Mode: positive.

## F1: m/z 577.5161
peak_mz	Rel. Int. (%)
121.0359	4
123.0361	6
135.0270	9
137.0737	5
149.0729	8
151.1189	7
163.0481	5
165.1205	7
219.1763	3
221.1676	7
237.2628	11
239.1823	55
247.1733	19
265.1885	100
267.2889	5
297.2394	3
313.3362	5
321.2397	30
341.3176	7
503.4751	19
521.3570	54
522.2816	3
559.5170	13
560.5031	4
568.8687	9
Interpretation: The ion is C37H69O4+. This scan alone may not settle the call. It comes off at 3092 s.

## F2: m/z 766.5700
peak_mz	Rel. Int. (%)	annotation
184.0369	42	C4H11NO5P+
361.2853	6	C20H42O3P+
378.2751	100	C19H41NO4P+
389.3309	43
392.3091	4
406.3203	28
526.3917	4
625.5787	86
626.2205	3
707.5799	9
748.6235	19
Interpretation: Tentative composition C44H81NO7P+. (p = 0.74). It comes off at 3006 s.

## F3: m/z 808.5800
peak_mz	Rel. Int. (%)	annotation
184.0115	100
391.2891	3
625.5712	6	C39H77O5+
628.6539	15
639.5828	4	C40H80O3P+
646.7282	7
667.5923	10
748.6173	3
749.5563	43
790.5142	5
Interpretation: Tentative composition C46H83NO8P+. (p = 0.65). It comes off at 3071 s.

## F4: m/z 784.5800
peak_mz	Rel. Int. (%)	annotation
184.0157	100	C7H7NO3P+
184.9266	5
600.5502	4
601.5831	5
629.5572	4
643.6013	38	C43H79O3+
724.5449	22
725.5601	31
Interpretation: Tentatively the lipid PC 36:3 (C44H82NO8P, [M+H]+). This scan alone may not settle the call. (p = 0.65). It comes off at 3084 s.

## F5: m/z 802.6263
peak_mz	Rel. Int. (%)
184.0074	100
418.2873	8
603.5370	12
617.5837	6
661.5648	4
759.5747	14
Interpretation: Tentative composition C45H89NO8P+. This scan alone may not settle the call. It comes off at 3099 s.

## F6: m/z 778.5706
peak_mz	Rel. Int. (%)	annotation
359.2247	4
387.2737	39
390.2717	4
392.2659	100
393.1920	4
418.2795	4
420.3093	17	C25H42NO4+
637.5707	11
760.5967	17
Interpretation: Tentative composition C45H81NO7P+. Likely class: Glycerophospholipids. This scan alone may not settle the call. (p = 0.90). It comes off at 3081 s.

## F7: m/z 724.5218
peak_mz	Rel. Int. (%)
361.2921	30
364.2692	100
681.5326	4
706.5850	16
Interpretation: Tentative composition C41H75NO7P+. This scan alone may not settle the call. It comes off at 3027 s.

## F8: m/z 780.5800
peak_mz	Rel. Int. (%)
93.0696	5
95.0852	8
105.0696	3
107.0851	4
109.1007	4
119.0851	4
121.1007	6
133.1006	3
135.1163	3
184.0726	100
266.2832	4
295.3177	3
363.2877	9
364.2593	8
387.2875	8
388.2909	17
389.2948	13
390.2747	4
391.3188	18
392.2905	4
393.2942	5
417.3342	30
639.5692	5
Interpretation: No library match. Formula: undetermined. Fragments with one fitting formula: 121.1007 C9H13+, 95.0852 C7H11+. It comes off at 3066 s.

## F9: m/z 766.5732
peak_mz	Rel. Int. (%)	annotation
184.0209	28
361.2599	24	C22H35NO3+•
378.2785	8	C26H36NO+
389.2903	3
406.3226	100
625.5834	64
707.5560	8
748.6110	15
Interpretation: Tentative composition C44H81NO7P+. This scan alone may not settle the call. (p = 0.68). It comes off at 3089 s.

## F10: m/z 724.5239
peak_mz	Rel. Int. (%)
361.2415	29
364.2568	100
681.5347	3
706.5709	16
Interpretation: The ion is C41H75NO7P+. This scan alone may not settle the call. Much of the strong signal is not assigned to this ion. It comes off at 3087 s.

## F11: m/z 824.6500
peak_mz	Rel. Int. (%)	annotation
184.0121	100
184.9810	11
186.0513	4
625.6301	5
639.5876	5
681.6600	4
682.6848	7	C47H88NO+
683.6452	62	C43H88O3P+
765.6333	3
Interpretation: Tentative composition C48H91NO7P+. This scan alone may not settle the call. (p = 0.66). It comes off at 3043 s.

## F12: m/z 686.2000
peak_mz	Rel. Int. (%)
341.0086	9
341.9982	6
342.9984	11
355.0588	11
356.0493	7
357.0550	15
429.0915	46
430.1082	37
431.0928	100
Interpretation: Reads as siloxane background ion. This scan alone may not settle the call. (p = 0.92). It comes off at 3104 s.

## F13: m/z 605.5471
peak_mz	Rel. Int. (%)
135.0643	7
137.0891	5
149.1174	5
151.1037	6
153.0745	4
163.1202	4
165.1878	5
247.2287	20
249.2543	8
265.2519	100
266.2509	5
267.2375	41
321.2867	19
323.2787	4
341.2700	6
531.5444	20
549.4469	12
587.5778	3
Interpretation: Tentative composition C39H73O4+. It comes off at 3083 s.

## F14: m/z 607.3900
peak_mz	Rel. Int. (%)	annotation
95.0852	12	C7H11+
97.1008	6	C7H13+
109.1007	8	C8H13+
111.1163	3
121.1006	4	C9H13+
123.1164	4
135.1162	4
439.2015	11	C26H32O4P+
495.2633	45	C30H40O4P+
551.3262	100	C34H48O4P+ (loss of C4H8)
607.3882	20	C38H56O4P+ precursor
Interpretation: Ion C38H56O4P+, likely [M+H]+ of C38H55O4P; structure open. This scan alone may not settle the call. (p = 0.72). It comes off at 3026 s.
Ranked candidates for C38H55O4P [M+H]+: 11% CC(C)(C)c1ccc(OP(=O)(Oc2ccc(C(C)(C)C)cc2C(C)(C)C)Oc2ccc(C(C)(C)C)cc2C(C)(C)C)cc1 (in silico); 3% (2-tert-butylphenyl) bis(2,4-ditert-butylphenyl) phosphate, CC(C)(C)c1ccc(OP(=O)(Oc2ccccc2C(C)(C)C)Oc2ccc(C(C)(C)C)cc2C(C)(C)C)c(C(C)(C)C)c1; 86% none of these

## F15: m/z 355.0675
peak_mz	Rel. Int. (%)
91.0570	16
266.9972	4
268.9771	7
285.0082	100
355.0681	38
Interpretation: Reads as siloxane background ion. (p = 0.95). It comes off at 3031 s.

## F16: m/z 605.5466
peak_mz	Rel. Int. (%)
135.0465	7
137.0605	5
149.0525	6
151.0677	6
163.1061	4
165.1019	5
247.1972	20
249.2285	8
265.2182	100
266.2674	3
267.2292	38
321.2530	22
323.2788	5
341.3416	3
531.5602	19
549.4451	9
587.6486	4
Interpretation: Tentative composition C39H73O4+. This scan alone may not settle the call. It comes off at 3023 s.

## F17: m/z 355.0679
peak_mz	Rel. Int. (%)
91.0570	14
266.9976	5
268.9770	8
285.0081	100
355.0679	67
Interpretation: Reads as siloxane background ion. (p = 0.95). It comes off at 3094 s.

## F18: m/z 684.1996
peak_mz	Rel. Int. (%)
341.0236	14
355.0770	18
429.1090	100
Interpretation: Reads as siloxane background ion. This scan alone may not settle the call. (p = 0.93). It comes off at 3103 s.

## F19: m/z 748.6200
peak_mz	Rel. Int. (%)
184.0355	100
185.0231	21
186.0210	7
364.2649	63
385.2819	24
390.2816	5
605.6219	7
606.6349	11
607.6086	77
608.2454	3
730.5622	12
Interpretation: Tentative composition C42H87NO7P+. This scan alone may not settle the call. It comes off at 3119 s.

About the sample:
Organism: Homo sapiens
MS platform: LTQ Orbitrap Velos
Preparation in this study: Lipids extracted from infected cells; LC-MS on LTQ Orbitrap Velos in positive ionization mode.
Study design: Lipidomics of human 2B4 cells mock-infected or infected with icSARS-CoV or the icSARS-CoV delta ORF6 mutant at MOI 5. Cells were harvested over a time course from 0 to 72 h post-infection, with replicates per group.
Strain: 2B4
Material: cells
Time: 12 h post-infection
Treatment: icSARS-CoV infection
Dose: MOI 5
Method: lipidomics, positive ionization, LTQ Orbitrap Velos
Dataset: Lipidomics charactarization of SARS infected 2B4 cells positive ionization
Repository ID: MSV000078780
